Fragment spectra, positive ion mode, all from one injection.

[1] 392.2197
392.220 (100, precursor), 379.444 (1), 296.369 (1), 167.034 (1), 150.027 (5), 149.024 (23, C8H5O3+), 146.106 (1), 121.982 (1), 71.086 (4, C5H11+), 57.070 (2, C4H9+)
What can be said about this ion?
C23H31NNaO3+; most likely C23H31NO3 as [M+Na]+. No structure assigned. (p = 0.74). Retention 852 s.
Candidates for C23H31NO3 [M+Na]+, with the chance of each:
- O=C(C=CC=CCCCCCCc1ccc2c(c1)OCO2)N1CCCCC1 (24%)
- something else (76%)

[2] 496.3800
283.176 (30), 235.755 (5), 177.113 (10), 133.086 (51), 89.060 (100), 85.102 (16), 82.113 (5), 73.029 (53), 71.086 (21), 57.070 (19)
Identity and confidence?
By mass alone: 89.060 C4H9O2+, 85.102 C6H13+, 73.029 C3H5O2+, 71.086 C5H11+, 57.070 C4H9+. Formula: undetermined. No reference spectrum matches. Retention 916 s.

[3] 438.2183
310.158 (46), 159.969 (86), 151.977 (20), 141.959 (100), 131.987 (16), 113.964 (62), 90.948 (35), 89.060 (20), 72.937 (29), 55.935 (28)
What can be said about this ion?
By mass alone: 89.060 C4H9O2+. Formula: undetermined. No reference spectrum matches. Retention 1002 s.

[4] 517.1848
465.145 (6), 335.129 (6, C21H19O4+), 324.131 (9), 323.128 (100, C20H19O4+), 231.065 (16, C13H11O4+), 220.069 (5), 219.066 (41, C12H11O4+), 195.065 (63, C10H11O4+), 177.055 (6, C10H9O3+), 91.928 (5)
What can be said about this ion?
[M+H]+ of C30H28O8; probably Rottlerin, CC(=O)c1c(O)c(C)c(O)c(Cc2c(O)c3c(c(C(=O)C=Cc4ccccc4)c2O)OC(C)(C)C=C3)c1O or a near isomer. (p = 0.88). Retention 924 s.
Candidates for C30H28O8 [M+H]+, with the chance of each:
- Rottlerin, CC(=O)c1c(O)c(C)c(O)c(Cc2c(O)c3c(c(C(=O)C=Cc4ccccc4)c2O)OC(C)(C)C=C3)c1O (48%)
- CC(=O)c1c(O)c(C)c(O)c(Cc2c(O)c3c(c4c2OC(c2ccccc2)CC4=O)OC(C)(C)C=C3)c1O (6%)
- CC(=O)c1c(O)c(C)c(O)c(Cc2c3c(c(O)c4c2OC(c2ccccc2)CC4=O)C=CC(C)(C)O3)c1O (4%)
- something else (42%)

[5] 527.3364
441.265 (47, C27H37O5+ (loss of C5H10O)), 400.259 (9), 399.254 (100, C25H35O4+), 357.208 (37, C22H29O4+), 335.149 (54, C18H23O6+), 317.139 (71, C18H21O5+), 275.127 (54, C16H19O4+), 233.082 (32, C13H13O4+), 89.060 (11), 69.070 (38, C5H9+)
Which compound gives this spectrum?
[M+H]+ of C32H46O6; a weak lead is C=C(C)C(CC=C(C)C)CC1(CC=C(C)C)C(=O)C2=C(OC(C)C(C)C2=O)C(C(CCC)CC(=O)O)=C1O or something close to it. (p = 0.51). Retention 940 s.
Candidates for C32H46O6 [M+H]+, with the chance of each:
- C=C(C)C(CC=C(C)C)CC1(CC=C(C)C)C(=O)C2=C(OC(C)C(C)C2=O)C(C(CCC)CC(=O)O)=C1O (37%)
- C=C(C)C1CC(CC2(CC=C(C)C)C(=O)C3=C(OC(C)C(C)C3=O)C(C(CCC)CC(=O)O)=C2O)C1(C)C (14%)
- C=C(C)CCC(CC1(CC=C(C)C)C(=O)C(C(CCC)CC(=O)O)=C(O)C2=C1OC(C)C(C)C2=O)C(=C)C (6%)
- C=C(C)C1CC(CC2(CC=C(C)C)C(=O)C(C(CCC)CC(=O)O)=C(O)C3=C2OC(C)C(C)C3=O)C1(C)C (4%)
- something else (39%)

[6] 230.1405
230.140 (100, precursor), 212.165 (4), 189.114 (11, C10H13N4+ (loss of C2H3N)), 180.815 (3), 165.964 (4), 148.087 (15, C8H10N3+ (loss of C4H6N2)), 137.968 (3), 121.973 (5), 107.061 (3, C6H7N2+), 82.065 (3, C5H8N+)
What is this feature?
Best ion formula, uncertain: C12H16N5+. (p = 0.50). Retention 975 s.

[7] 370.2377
370.237 (100, precursor), 325.329 (31), 324.326 (78), 161.060 (6, C10H9O2+), 135.044 (66, C8H7O2+), 124.087 (19), 112.076 (27, C6H10NO+), 98.097 (24, C6H12N+), 86.097 (66, C5H12N+), 84.081 (9, C5H10N+)
Which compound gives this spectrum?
C23H32NO3+; most likely C23H31NO3 as [M+H]+. No structure assigned. Likely class: Benzodioxoles. (p = 0.92). Retention 848 s.
Candidates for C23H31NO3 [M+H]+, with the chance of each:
- O=C(C=CCCCCCCC=Cc1ccc2c(c1)OCO2)N1CCCCC1 (47%)
- something else (53%)

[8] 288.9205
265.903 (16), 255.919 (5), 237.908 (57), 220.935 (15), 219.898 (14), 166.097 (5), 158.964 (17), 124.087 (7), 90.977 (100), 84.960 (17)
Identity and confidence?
Likely inorganic or metal-containing ion. (p = 0.80). Retention 870 s.

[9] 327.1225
327.123 (100, precursor), 297.075 (38, C17H13O5+ (loss of C2H6)), 279.065 (5, C17H11O4+ (loss of C2H8O)), 243.102 (21, C15H15O3+ (loss of C4H4O2)), 157.817 (3), 157.086 (3, C8H13O3+), 143.975 (3), 91.928 (6), 83.050 (7, C5H7O+), 59.050 (3, C3H7O+)
What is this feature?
Best ion formula, uncertain: C19H19O5+. (p = 0.62). Retention 922 s.

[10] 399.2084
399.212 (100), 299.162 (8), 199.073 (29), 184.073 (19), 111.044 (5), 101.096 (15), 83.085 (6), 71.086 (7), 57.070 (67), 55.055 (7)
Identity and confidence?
By mass alone: 111.044 C6H7O2+, 83.085 C6H11+, 71.086 C5H11+, 57.070 C4H9+, 55.055 C4H7+. Formula: undetermined. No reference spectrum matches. Retention 1002 s.

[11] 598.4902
552.111 (5), 255.232 (6, C16H31O2+), 177.113 (17), 133.086 (37), 99.117 (5, C7H15+), 89.060 (100), 85.101 (17, C6H13+), 73.029 (8, C3H5O2+), 71.086 (34, C5H11+), 57.070 (19, C4H9+)
What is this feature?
[M+NH4]+ of C31H64O9; a weak lead is CCCCCCCCCCCCCCCOCCOCCOCCOCCOCCOCCOCCOCCO or something close to it. (p = 0.63). Retention 993 s.
Candidates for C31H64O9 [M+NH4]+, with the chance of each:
- CCCCCCCCCCCCCCCOCCOCCOCCOCCOCCOCCOCCOCCO (63%)
- something else (37%)

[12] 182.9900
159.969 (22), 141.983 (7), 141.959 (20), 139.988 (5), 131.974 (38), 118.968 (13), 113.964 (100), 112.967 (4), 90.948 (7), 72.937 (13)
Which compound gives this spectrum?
Likely inorganic or metal-containing ion. (p = 0.80). Retention 880 s.

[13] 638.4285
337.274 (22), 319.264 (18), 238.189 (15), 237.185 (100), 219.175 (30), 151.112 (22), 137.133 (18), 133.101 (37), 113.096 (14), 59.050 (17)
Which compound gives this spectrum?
By mass alone: 151.112 C10H15O+, 137.133 C10H17+, 133.101 C10H13+, 59.050 C3H7O+. Formula candidates: C35H60NO9+ (95% of fragment height). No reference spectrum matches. Retention 1014 s.

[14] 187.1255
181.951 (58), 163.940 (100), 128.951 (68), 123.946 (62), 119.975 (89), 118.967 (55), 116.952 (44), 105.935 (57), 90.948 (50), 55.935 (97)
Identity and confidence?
Likely inorganic or metal-containing ion. (p = 0.80). Retention 978 s.

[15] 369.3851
369.384 (61, precursor), 325.330 (7), 324.326 (100, C21H42NO+ (loss of C2H7N)), 262.103 (4), 135.044 (4), 132.928 (4), 124.088 (7), 90.977 (5), 86.096 (5, C5H12N+), 59.061 (4)
What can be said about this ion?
[M+H]+ of C23H48N2O; probably Stearamidopropyl dimethylamine, CCCCCCCCCCCCCCCCCC(=O)NCCCN(C)C or a near isomer. Likely class: Fatty Acyls. (p = 0.79). Retention 858 s.
Candidates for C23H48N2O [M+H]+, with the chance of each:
- Stearamidopropyl dimethylamine, CCCCCCCCCCCCCCCCCC(=O)NCCCN(C)C (79%)
- something else (21%)

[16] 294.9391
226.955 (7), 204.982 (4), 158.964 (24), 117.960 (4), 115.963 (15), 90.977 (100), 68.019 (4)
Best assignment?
Likely inorganic or metal-containing ion. (p = 0.80). Retention 890 s.

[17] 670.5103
428.481 (2), 309.724 (2), 284.268 (15), 283.294 (4), 283.263 (100, C18H35O2+), 283.233 (4), 281.102 (2), 133.086 (4), 89.060 (13, C4H9O2+), 64.946 (2)
Best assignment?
[M+NH4]+ of C34H68O11; a weak lead is CCCCCCCCCCCCCCCC(=O)OCCOCCOCCOCCOCCOCCOCCOCCOCCO or something close to it. Likely class: Fatty Acyls. (p = 0.70). Retention 987 s.
Candidates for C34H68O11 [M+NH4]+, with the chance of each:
- CCCCCCCCCCCCCCCC(=O)OCCOCCOCCOCCOCCOCCOCCOCCOCCO (70%)
- something else (30%)

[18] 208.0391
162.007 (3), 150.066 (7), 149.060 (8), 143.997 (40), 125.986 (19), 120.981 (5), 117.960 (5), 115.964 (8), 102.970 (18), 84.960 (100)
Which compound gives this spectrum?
Probably not a sample metabolite as such: calcium adduct ion, CaC7H10N3O2+. (p = 0.80). Retention 903 s.

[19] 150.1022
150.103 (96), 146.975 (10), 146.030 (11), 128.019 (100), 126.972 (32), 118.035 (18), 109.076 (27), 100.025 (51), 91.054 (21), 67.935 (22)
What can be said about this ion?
Best ion formula, uncertain: C8H12N3+. Retention 975 s.

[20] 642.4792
492.866 (2), 324.167 (2), 256.235 (12), 255.232 (100, C16H31O2+), 133.086 (9, C6H13O3+), 89.060 (12, C4H9O2+)
Best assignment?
[M+NH4]+ of C32H64O11; probably CCCCCCCCCCCCCC(=O)OCCOCCOCCOCCOCCOCCOCCOCCOCCO or a near isomer. (p = 0.72). Retention 867 s.
Candidates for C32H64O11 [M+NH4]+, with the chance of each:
- CCCCCCCCCCCCCC(=O)OCCOCCOCCOCCOCCOCCOCCOCCOCCO (72%)
- something else (28%)

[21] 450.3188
450.320 (100, precursor), 365.742 (6), 360.324 (42, C22H43NNaO+ (loss of C2H2O4)), 358.306 (8), 259.030 (7), 173.896 (6), 71.906 (5), 66.081 (5)
What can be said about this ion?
Best ion formula, uncertain: C24H45NNaO5+. This scan alone may not settle the call. (p = 0.70). Retention 923 s.

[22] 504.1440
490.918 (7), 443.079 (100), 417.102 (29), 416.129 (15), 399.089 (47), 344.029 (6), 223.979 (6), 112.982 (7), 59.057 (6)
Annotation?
Formula candidates: C23H26N3O8S+ (80% of fragment height). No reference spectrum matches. Retention 850 s.

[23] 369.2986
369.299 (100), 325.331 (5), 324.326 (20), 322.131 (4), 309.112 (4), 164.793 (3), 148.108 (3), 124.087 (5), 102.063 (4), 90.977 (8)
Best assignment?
Best ion formula, uncertain: C20H42NaO4+. This ion alone may not settle the call. Retention 949 s.

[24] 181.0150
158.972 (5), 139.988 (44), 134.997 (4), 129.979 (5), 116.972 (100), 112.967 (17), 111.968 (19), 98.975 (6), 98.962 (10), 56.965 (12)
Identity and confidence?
Likely inorganic or metal-containing ion. (p = 0.80). Retention 908 s.

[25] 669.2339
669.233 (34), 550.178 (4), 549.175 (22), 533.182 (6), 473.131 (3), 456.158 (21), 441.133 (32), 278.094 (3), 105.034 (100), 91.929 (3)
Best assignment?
Formula candidates: C26H41N2O18+ (77% of fragment height). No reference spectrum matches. Retention 886 s.

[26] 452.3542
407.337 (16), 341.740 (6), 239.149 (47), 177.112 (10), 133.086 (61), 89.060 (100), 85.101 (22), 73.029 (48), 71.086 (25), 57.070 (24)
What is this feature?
By mass alone: 89.060 C4H9O2+, 85.101 C6H13+, 73.029 C3H5O2+, 71.086 C5H11+, 57.070 C4H9+. Formula: undetermined. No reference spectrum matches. Retention 922 s.

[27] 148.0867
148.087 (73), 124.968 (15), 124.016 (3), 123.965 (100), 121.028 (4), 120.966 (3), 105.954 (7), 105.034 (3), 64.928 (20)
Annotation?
Best ion formula, uncertain: C8H10N3+. The call may need more than this one scan. Some main peaks are unassigned, so the spectrum may be mixed. Retention 964 s.

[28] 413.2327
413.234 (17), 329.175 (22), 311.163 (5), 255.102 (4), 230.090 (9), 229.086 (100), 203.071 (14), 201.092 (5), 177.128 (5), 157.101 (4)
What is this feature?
Formula candidates: C25H33O5+ (91% of fragment height). Under C25H33O5+: assigned ions: 329.175 C20H25O4+, 311.163 C20H23O3+, 229.086 C14H13O3+, 203.071 C12H11O3+, 201.092 C13H13O2+, 177.128 C12H17O+. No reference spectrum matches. Retention 935 s.

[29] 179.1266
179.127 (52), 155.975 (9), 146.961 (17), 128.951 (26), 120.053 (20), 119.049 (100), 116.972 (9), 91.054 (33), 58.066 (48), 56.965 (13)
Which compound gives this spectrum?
[M]+ of C11H16NO, probably trimethyl(phenacyl)azanium, C[N+](C)(C)CC(=O)c1ccccc1. The selected precursor is its M+1 isotope peak. (p = 0.71). Retention 903 s.

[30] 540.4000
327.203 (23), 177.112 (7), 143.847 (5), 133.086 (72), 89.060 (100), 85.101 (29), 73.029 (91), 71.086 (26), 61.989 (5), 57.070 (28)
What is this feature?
By mass alone: 133.086 C6H13O3+, 89.060 C4H9O2+, 85.101 C6H13+, 73.029 C3H5O2+, 71.086 C5H11+, 57.070 C4H9+. Formula candidates: C29H54N3O6+ (85% of fragment height). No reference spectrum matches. Retention 907 s.

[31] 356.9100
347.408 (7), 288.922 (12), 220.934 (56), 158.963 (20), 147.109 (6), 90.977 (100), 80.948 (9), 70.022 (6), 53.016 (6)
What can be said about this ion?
Likely inorganic or metal-containing ion. This scan alone may not settle the call. (p = 0.78). Retention 931 s.

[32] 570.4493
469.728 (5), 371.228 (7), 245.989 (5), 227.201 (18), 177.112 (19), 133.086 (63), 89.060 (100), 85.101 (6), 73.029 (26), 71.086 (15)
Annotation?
By mass alone: 89.060 C4H9O2+, 85.101 C6H13+, 73.029 C3H5O2+, 71.086 C5H11+. Formula: undetermined. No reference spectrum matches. Retention 847 s.

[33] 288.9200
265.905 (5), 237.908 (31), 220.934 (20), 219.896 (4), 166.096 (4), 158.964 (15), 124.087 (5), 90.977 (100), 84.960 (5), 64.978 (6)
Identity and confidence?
Likely inorganic or metal-containing ion. (p = 0.80). Retention 956 s.

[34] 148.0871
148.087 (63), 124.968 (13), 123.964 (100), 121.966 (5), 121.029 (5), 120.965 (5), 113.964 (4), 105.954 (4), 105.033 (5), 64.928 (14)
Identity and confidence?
Best ion formula, uncertain: C8H10N3+. The call may need more than this one scan. Some main peaks are unassigned, so the spectrum may be mixed. Retention 944 s.

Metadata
Mass spectrometer: Q-Exactive plus
Method: MS1 resolution 17K, TOP4
Dose: concentration level 2
Material: NIH standard mixture
Run type: standard
Data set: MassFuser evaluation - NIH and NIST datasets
